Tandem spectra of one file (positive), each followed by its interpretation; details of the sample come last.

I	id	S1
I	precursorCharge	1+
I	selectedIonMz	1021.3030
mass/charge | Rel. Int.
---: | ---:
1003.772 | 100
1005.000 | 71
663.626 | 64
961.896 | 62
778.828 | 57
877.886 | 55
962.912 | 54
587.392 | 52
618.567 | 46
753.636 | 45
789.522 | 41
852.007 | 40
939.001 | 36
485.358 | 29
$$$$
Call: Ion formula probably C47H54N2NaO22+. This ion alone may not settle the call. Much of the strong signal is not assigned to this ion. Retention 1481 s.

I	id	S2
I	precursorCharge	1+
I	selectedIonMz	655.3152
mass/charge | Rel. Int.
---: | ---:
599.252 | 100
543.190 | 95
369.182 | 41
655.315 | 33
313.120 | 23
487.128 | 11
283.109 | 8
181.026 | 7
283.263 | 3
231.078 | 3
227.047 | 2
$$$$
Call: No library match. Ranked ion formulas (unconfirmed): C40H44N2NaO5+ (score 0.17, explains 97%). Mass differences fit C4H8 to 599.252. Retention 1498 s.

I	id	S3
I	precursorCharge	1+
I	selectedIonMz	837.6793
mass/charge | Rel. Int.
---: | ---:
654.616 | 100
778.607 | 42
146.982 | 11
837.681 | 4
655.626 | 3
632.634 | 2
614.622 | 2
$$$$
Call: Likely the lipid SM 42:1;O2 (C47H95N2O6P, [M+Na]+). Retention 1462 s.
Peaks:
- 146.982 C2H5NaO4P+
- 778.607 C44H86NNaO6P+ (loss of C3H9N)
- 837.681 C47H95N2NaO6P+ precursor

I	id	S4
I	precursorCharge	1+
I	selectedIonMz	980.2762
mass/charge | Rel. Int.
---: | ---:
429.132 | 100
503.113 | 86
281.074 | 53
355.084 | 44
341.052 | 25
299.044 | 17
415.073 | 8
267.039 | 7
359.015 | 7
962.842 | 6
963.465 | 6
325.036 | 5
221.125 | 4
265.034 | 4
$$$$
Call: Ion C45H51NNaO22+, likely [M+Na]+ of C45H51NO22; structure open. This scan alone may not settle the call. Retention 1481 s.
Peaks:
- 341.052 C17H11NO7+•
- 355.084 C10H20NaO12+

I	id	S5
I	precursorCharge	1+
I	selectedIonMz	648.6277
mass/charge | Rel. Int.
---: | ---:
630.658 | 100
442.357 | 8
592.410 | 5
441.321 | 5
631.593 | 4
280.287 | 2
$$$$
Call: Ion formula C42H82NO3+; adduct and structure open. This scan alone may not settle the call. Retention 1479 s.

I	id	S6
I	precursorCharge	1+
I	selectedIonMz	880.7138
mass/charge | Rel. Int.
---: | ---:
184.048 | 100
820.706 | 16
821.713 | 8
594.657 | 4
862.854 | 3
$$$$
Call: Ion formula probably C52H99NO7P+. This scan alone may not settle the call. Much of the strong signal is not assigned to this ion. Retention 1494 s.

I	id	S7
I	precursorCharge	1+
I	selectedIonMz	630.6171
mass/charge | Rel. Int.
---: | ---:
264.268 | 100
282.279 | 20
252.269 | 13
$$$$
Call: A weak lead: Cer 42:2;O2, C42H81NO3, [M+H-H2O]+. Retention 1470 s.
Peaks:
- 252.269 C17H34N+
- 264.268 C18H34N+
- 282.279 C18H36NO+

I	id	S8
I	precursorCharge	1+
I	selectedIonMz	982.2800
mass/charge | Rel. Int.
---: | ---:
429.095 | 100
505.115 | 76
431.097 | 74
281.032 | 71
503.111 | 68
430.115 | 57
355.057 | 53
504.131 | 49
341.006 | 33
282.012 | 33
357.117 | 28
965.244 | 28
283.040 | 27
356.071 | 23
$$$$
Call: Ion formula probably C43H52NO25+. Retention 1481 s.
Peaks:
- 357.117 C16H21O9+
- 429.095 C25H17O7+
- 431.097 C21H19O10+
- 503.111 C31H19O7+
- 504.131 C17H28O17+•
- 505.115 C30H19NO7+•

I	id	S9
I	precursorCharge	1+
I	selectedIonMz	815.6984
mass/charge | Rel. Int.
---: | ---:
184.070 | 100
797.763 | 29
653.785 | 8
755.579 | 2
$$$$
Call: Ion formula probably C47H96N2O6P+. Retention 1486 s.

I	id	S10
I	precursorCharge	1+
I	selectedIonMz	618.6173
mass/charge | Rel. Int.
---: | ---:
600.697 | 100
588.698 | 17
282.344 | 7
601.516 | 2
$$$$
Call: Reads as inorganic or metal-containing ion. This scan alone may not settle the call. Retention 1496 s.

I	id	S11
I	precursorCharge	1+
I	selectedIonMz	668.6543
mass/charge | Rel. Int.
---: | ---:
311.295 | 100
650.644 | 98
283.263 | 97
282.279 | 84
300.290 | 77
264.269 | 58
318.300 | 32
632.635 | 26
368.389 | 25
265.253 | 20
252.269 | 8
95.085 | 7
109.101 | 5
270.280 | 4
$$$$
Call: Likely the lipid Cer 42:0;O3 (C42H85NO4, [M+H]+). Retention 1497 s.
Peaks:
- 95.085 C7H11+
- 109.101 C8H13+
- 252.269 C17H34N+
- 264.269 C18H34N+
- 265.253 C18H33O+
- 270.280 C17H36NO+
- 282.279 C18H36NO+
- 283.263 C18H35O2+
- 300.290 C18H38NO2+
- 311.295 C20H39O2+
- 318.300 C18H40NO3+
- 368.389 C24H50NO+
- 632.635 C42H82NO2+ (loss of 2 H2O)
- 650.644 C42H84NO3+ (loss of H2O)

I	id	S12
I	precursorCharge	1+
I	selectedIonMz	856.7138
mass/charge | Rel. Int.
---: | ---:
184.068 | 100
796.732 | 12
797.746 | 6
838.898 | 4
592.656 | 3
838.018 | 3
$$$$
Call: Ion formula probably C50H99NO7P+. Much of the strong signal is not assigned to this ion. Retention 1488 s.

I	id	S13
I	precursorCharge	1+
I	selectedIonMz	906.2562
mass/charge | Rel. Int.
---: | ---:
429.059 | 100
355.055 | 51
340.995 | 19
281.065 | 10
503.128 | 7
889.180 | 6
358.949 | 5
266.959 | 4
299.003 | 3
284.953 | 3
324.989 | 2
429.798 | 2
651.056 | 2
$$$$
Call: Reads as siloxane background ion. This scan alone may not settle the call. Retention 1458 s.

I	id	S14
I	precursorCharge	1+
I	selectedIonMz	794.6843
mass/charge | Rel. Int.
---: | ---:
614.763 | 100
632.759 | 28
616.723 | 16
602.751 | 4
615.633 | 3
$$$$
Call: Ion formula C48H92NO7+; adduct and structure open. This scan alone may not settle the call. Much of the strong signal is not assigned to this ion. Retention 1467 s.

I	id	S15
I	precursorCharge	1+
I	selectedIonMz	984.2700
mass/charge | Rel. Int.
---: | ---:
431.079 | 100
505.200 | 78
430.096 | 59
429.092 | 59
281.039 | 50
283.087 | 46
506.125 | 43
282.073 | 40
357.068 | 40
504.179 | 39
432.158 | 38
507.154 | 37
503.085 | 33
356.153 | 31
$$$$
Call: Reads as siloxane background ion. This scan alone may not settle the call. Retention 1483 s.

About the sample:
Organism: Homo sapiens
Mass spectrometer: LTQ Velos ETD
Study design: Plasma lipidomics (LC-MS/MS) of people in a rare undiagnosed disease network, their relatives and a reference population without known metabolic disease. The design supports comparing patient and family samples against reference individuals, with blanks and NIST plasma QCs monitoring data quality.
Method: LC-MS/MS lipidomics positive mode
Clinical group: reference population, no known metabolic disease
Material: blood plasma
Data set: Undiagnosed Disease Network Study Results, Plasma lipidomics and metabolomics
